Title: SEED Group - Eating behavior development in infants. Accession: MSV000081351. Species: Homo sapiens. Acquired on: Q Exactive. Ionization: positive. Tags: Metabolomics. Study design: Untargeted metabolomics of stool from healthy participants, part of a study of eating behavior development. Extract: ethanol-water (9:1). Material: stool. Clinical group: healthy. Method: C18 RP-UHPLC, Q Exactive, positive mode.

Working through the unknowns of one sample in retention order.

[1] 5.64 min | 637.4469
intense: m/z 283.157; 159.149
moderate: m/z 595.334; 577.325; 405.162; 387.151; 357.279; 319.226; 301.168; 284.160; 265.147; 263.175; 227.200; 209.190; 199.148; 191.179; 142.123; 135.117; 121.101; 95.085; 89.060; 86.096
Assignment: Low-mass fragments fit 159.149 C8H19N2O+, 142.123 C8H16NO+, 135.117 C10H15+, 95.085 C7H11+, 89.060 C4H9O2+, 86.096 C5H12N+.

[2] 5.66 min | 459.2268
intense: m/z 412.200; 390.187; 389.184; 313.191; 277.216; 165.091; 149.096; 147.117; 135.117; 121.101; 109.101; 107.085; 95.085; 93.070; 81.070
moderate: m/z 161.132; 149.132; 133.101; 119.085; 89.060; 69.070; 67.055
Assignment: Low-mass fragments fit 161.132 C12H17+, 149.132 C11H17+, 149.096 C10H13O+, 147.117 C11H15+, 135.117 C10H15+, 133.101 C10H13+, 119.085 C9H11+, 109.101 C8H13+, 107.085 C8H11+, 95.085 C7H11+, 93.070 C7H9+, 89.060 C4H9O2+, 81.070 C6H9+, 69.070 C5H9+, 67.055 C5H7+. Commonly read as 89.060 (polyethylene glycol unit), though other structures fit.

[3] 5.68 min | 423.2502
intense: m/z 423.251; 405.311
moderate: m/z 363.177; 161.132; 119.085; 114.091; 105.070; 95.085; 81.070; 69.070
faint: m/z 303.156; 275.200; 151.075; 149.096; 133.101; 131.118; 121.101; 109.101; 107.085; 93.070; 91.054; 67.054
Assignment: Low-mass fragments fit 161.132 C12H17+, 149.096 C10H13O+, 133.101 C10H13+, 131.118 C6H15N2O+, 119.085 C9H11+, 114.091 C6H12NO+, 109.101 C8H13+, 107.085 C8H11+, 105.070 C8H9+, 95.085 C7H11+, 93.070 C7H9+, 91.054 C7H7+, 81.070 C6H9+, 69.070 C5H9+, 67.054 C5H7+. Commonly read as 91.054 (benzyl or tropylium), though other structures fit.

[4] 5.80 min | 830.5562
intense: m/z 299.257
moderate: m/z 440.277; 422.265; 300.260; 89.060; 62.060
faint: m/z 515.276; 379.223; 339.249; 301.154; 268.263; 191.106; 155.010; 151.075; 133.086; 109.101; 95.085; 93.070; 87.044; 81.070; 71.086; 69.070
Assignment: Low-mass fragments fit 133.086 C6H13O3+, 89.060 C4H9O2+, 81.070 C6H9+, 62.060 C2H8NO+.

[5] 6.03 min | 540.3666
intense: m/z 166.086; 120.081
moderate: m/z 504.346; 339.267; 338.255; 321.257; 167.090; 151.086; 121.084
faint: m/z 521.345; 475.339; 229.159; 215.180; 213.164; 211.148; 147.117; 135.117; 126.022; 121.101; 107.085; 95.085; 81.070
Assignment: Tentatively Phe-DCA, CC(CCC(=O)NC(Cc1ccccc1)C(=O)O)C1CCC2C3CCC4CC(O)CCC4(C)C3CC(O)C12C (C33H49NO5, [M+H]+). Confidence 0.69.
Peak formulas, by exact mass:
m/z 81.070 C6H9+
m/z 95.085 C7H11+
m/z 107.085 C8H11+
m/z 120.081 C8H10N+
m/z 135.117 C10H15+
m/z 147.117 C11H15+
m/z 166.086 C9H12NO2+
m/z 211.148 C16H19+
m/z 213.164 C16H21+
m/z 215.180 C16H23+
m/z 229.159 C16H21O+
m/z 321.257 C24H33+
m/z 339.267 C24H35O+
m/z 475.339 C29H47O5+ (C4H3N lost)
m/z 504.346 C33H46NO3+ (2 H2O lost)
Possible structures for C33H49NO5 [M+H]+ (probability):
Phe-DCA, CC(CCC(=O)NC(Cc1ccccc1)C(=O)O)C1CCC2C3CCC4CC(O)CCC4(C)C3CC(O)C12C (69%)
Phenylalanine conjugated chenodeoxycholic acid, CC(CCC(=O)NC(Cc1ccccc1)C(=O)O)C1CCC2C3C(O)CC4CC(O)CCC4(C)C3CCC12C (4%)
none of these (27%)

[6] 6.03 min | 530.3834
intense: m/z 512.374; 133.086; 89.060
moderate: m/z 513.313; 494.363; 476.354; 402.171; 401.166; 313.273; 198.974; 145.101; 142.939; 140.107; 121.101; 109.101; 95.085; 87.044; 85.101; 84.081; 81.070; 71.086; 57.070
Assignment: Best ion formula, uncertain: C32H52NO5+. Confidence 0.80.
Peak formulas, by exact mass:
m/z 57.070 C4H9+
m/z 71.086 C5H11+
m/z 81.070 C6H9+
m/z 84.081 C5H10N+
m/z 85.101 C6H13+
m/z 87.044 C4H7O2+
m/z 95.085 C7H11+
m/z 109.101 C8H13+
m/z 140.107 C8H14NO+
m/z 145.101 C11H13+
m/z 313.273 C19H37O3+
m/z 476.354 C32H46NO2+ (3 H2O lost)
m/z 494.363 C32H48NO3+ (2 H2O lost)
m/z 512.374 C32H50NO4+ (H2O lost)

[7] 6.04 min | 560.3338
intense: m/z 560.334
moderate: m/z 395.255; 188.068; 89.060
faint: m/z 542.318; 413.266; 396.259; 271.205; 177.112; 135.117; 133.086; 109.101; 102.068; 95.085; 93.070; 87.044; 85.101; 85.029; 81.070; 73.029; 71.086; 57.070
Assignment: Best ion formula, uncertain: C33H47NNaO5+. Confidence 0.55.
Peak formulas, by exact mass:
m/z 57.070 C4H9+
m/z 71.086 C5H11+
m/z 73.029 C3H5O2+
m/z 81.070 C6H9+
m/z 85.029 C4H5O2+
m/z 85.101 C6H13+
m/z 87.044 C4H7O2+
m/z 93.070 C7H9+
m/z 95.085 C7H11+
m/z 109.101 C8H13+
m/z 135.117 C10H15+
m/z 188.068 C9H11NNaO2+
m/z 271.205 C19H27O+
m/z 395.255 C24H36NaO3+
m/z 560.334 C33H47NNaO5+ precursor

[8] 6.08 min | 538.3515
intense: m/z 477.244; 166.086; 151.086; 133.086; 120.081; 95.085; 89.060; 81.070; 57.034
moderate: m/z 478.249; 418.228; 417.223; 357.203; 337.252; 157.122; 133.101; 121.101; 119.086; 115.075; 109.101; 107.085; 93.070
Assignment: Best ion formula, uncertain: C33H48NO5+. Likely class: Steroids and steroid derivatives. Confidence 0.76.
Peak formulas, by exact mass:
m/z 57.034 C3H5O+
m/z 81.070 C6H9+
m/z 93.070 C7H9+
m/z 95.085 C7H11+
m/z 107.085 C8H11+
m/z 109.101 C8H13+
m/z 115.075 C6H11O2+
m/z 119.086 C9H11+
m/z 120.081 C8H10N+
m/z 133.101 C10H13+
m/z 157.122 C9H17O2+
m/z 166.086 C9H12NO2+
m/z 337.252 C24H33O+

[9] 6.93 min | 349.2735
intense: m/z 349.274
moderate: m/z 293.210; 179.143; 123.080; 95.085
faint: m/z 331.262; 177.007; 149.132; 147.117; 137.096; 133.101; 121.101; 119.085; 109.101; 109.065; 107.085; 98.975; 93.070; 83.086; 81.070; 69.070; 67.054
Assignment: [M+H]+ of C22H36O3; a weak lead is 12,15-Epoxy-13,14-dimethyleicosa-10,12,14-trienoic acid, CCCCCc1oc(C=CCCCCCCCCC(=O)O)c(C)c1C or something close to it. Confidence 0.50.
Peak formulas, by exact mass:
m/z 67.054 C5H7+
m/z 69.070 C5H9+
m/z 81.070 C6H9+
m/z 83.086 C6H11+
m/z 93.070 C7H9+
m/z 95.085 C7H11+
m/z 107.085 C8H11+
m/z 109.065 C7H9O+
m/z 109.101 C8H13+
m/z 119.085 C9H11+
m/z 123.080 C8H11O+
m/z 133.101 C10H13+
m/z 137.096 C9H13O+
m/z 147.117 C11H15+
m/z 149.132 C11H17+
m/z 179.143 C12H19O+
m/z 293.210 C18H29O3+ (C4H8 lost)
m/z 331.262 C22H35O2+ (H2O lost)
m/z 349.274 C22H37O3+ precursor
Possible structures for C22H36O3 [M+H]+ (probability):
12,15-Epoxy-13,14-dimethyleicosa-10,12,14-trienoic acid, CCCCCc1oc(C=CCCCCCCCCC(=O)O)c(C)c1C (34%)
none of these (66%)

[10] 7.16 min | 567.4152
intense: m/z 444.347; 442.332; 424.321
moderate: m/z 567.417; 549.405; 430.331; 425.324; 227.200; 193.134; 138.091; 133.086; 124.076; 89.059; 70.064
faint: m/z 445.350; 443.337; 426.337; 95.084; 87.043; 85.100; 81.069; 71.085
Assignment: C35H55N2O4+; most likely C35H54N2O4 as [M+H]+. No structure assigned. Confidence 0.77.
Peak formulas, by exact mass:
m/z 70.064 C4H8N+
m/z 71.085 C5H11+
m/z 81.069 C6H9+
m/z 85.100 C6H13+
m/z 124.076 C7H10NO+
m/z 138.091 C8H12NO+
m/z 193.134 C11H17N2O+
m/z 227.200 C14H27O2+
m/z 424.321 C28H42NO2+
m/z 426.337 C28H44NO2+
m/z 430.331 C27H44NO3+
m/z 442.332 C28H44NO3+
m/z 444.347 C28H46NO3+
m/z 549.405 C35H53N2O3+ (H2O lost)
m/z 567.417 C35H55N2O4+ precursor
Possible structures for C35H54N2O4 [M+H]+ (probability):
COc1ccccc1N1CCN(C(=O)CCC(C)C2CCC3C4CCC5CC(O)CCC5(C)C4CC(O)C23C)CC1 (13%)
COc1ccccc1N1CCN(C(=O)CCC(C)C2CCC3C4C(O)CC5CC(O)CCC5(C)C4CCC23C)CC1 (in silico) (8%)
COc1ccc(N2CCN(C(=O)CCC(C)C3CCC4C5C(O)CC6CC(O)CCC6(C)C5CCC34C)CC2)cc1 (6%)
none of these (73%)

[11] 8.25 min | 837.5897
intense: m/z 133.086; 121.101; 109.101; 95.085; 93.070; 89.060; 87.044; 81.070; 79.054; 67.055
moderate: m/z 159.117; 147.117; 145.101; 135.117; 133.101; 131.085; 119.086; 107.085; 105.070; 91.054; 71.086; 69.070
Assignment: Best ion formula, uncertain: C42H86NaO14+. This ion alone may not settle the call. Confidence 0.68.
Peak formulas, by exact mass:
m/z 67.055 C5H7+
m/z 69.070 C5H9+
m/z 71.086 C5H11+
m/z 79.054 C6H7+
m/z 81.070 C6H9+
m/z 87.044 C4H7O2+
m/z 89.060 C4H9O2+
m/z 91.054 C7H7+
m/z 93.070 C7H9+
m/z 95.085 C7H11+
m/z 105.070 C8H9+
m/z 107.085 C8H11+
m/z 109.101 C8H13+
m/z 119.086 C9H11+
m/z 131.085 C10H11+
m/z 133.086 C6H13O3+
m/z 133.101 C10H13+
m/z 135.117 C10H15+
m/z 145.101 C11H13+
m/z 147.117 C11H15+
m/z 159.117 C12H15+

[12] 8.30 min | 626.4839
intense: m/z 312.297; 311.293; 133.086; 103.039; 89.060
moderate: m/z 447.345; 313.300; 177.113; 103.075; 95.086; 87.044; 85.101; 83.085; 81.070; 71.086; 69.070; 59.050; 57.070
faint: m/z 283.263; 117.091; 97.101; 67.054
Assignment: Best ion formula, uncertain: C32H68NO10+. The call may need more than this one scan. Confidence 0.53.
Peak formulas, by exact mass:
m/z 57.070 C4H9+
m/z 59.050 C3H7O+
m/z 67.054 C5H7+
m/z 69.070 C5H9+
m/z 71.086 C5H11+
m/z 81.070 C6H9+
m/z 83.085 C6H11+
m/z 85.101 C6H13+
m/z 87.044 C4H7O2+
m/z 89.060 C4H9O2+
m/z 95.086 C7H11+
m/z 97.101 C7H13+
m/z 103.039 C4H7O3+
m/z 103.075 C5H11O2+
m/z 117.091 C6H13O2+
m/z 133.086 C6H13O3+
m/z 177.113 C8H17O4+
m/z 283.263 C18H35O2+
m/z 311.293 C20H39O2+

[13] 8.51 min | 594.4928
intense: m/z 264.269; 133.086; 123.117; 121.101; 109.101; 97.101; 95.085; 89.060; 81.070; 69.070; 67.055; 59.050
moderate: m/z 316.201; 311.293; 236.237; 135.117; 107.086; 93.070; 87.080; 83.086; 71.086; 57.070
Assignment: Best ion formula, uncertain: C32H68NO8+. This ion alone may not settle the call. Confidence 0.69.
Peak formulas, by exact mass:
m/z 57.070 C4H9+
m/z 59.050 C3H7O+
m/z 67.055 C5H7+
m/z 69.070 C5H9+
m/z 71.086 C5H11+
m/z 81.070 C6H9+
m/z 83.086 C6H11+
m/z 87.080 C5H11O+
m/z 93.070 C7H9+
m/z 95.085 C7H11+
m/z 97.101 C7H13+
m/z 107.086 C8H11+
m/z 109.101 C8H13+
m/z 123.117 C9H15+
m/z 135.117 C10H15+
m/z 236.237 C16H30N+
m/z 264.269 C18H34N+
m/z 311.293 C20H39O2+
